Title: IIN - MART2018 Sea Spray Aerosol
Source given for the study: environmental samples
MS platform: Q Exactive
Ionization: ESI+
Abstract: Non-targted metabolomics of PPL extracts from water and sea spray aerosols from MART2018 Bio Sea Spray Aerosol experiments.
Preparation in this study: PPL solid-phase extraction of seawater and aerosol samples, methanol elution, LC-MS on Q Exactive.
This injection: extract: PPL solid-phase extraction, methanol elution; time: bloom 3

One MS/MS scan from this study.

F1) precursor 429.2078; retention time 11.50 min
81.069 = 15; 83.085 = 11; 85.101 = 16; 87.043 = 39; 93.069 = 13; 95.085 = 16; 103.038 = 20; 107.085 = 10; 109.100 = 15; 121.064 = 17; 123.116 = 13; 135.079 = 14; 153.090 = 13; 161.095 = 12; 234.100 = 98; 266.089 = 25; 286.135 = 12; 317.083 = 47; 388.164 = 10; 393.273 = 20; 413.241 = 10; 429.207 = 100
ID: Ion C20H38NaO4S2+, likely [M+Na]+ of C20H38O4S2; structure open. This ion alone may not settle the call.
Peak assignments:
429.207 precursor
317.083 C12H22NaO4S2+
161.095 C11H13O+
153.090 C9H13O2+
135.079 C9H11O+
123.116 C9H15+
121.064 C8H9O+
109.100 C8H13+
107.085 C8H11+
103.038 C4H7O3+
95.085 C7H11+
93.069 C7H9+
87.043 C4H7O2+
85.101 C6H13+
83.085 C6H11+
81.069 C6H9+
